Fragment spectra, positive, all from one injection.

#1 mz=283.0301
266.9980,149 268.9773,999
Reads as inorganic or metal-containing ion. Retention 1075 s.

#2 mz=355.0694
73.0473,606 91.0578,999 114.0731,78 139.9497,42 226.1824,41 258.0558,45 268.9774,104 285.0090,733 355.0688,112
Reads as siloxane background ion. Retention 1077 s.

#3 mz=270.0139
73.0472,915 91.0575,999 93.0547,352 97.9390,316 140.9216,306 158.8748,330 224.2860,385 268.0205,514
Reads as siloxane background ion. A better scan would help confirm this. Retention 1059 s.

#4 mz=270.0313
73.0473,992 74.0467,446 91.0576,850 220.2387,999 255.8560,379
Reads as siloxane background ion. A better scan would help confirm this. Retention 1059 s.

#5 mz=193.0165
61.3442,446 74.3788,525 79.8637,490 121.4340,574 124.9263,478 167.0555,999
Reads as siloxane background ion. A better scan would help confirm this. Retention 1047 s.

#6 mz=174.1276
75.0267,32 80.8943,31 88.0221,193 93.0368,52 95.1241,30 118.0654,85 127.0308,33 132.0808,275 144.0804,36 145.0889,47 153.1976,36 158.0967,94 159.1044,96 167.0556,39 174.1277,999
Mass differences fit C3H6 to 132.0808, C4H8 to 118.0654. Tentatively 2,2,4-Trimethyl-1,2-dihydroquinoline, CC1=CC(C)(C)Nc2ccccc21 or a related isomer (C12H15N, [M+H]+). Retention 1062 s.
Possible structures for C12H15N [M+H]+ (probability): 45% 2,2,4-Trimethyl-1,2-dihydroquinoline, CC1=CC(C)(C)Nc2ccccc21 | 55% other

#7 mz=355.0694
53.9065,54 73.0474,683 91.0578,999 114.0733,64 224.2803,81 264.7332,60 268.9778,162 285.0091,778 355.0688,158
Reads as siloxane background ion. Retention 1044 s.

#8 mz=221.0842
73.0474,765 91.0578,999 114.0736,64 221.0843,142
Reads as metal adduct ion. Retention 1070 s.

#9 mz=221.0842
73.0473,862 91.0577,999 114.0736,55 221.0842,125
Reads as metal adduct ion. Retention 1048 s.

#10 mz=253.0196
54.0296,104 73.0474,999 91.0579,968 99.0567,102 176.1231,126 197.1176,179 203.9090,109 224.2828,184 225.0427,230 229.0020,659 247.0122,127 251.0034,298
Likely iron adduct ion: FeC7H17O4S+. Retention 1071 s.

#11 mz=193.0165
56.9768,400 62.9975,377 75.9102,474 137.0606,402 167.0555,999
Reads as siloxane background ion. A better scan would help confirm this. Retention 1053 s.

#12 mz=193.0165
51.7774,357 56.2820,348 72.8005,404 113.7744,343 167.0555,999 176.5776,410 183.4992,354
Reads as siloxane background ion. A better scan would help confirm this. Retention 1058 s.

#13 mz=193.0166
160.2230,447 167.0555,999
Reads as siloxane background ion. A better scan would help confirm this. Retention 1075 s.

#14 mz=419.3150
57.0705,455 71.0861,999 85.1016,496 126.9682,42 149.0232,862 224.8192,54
By mass alone: 149.0232 C8H5O3+, 85.1016 C6H13+, 71.0861 C5H11+. Possible markers: 149.0232 (phthalate). Ranked ion formulas (unconfirmed): C26H43O4+ (56% of fragment height). Top candidate: [M+H]+ of C26H42O4. Retention 1050 s.

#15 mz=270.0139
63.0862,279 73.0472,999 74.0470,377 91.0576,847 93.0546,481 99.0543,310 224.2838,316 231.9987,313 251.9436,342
Reads as siloxane background ion. A better scan would help confirm this. Retention 1079 s.

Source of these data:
Source: Escherichia coli
Acquired on: Q Exactive HF
Preparation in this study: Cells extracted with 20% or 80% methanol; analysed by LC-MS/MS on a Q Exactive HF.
Genotype: cutA knockout
Strain: BW25113
Extract: 20% methanol
Title: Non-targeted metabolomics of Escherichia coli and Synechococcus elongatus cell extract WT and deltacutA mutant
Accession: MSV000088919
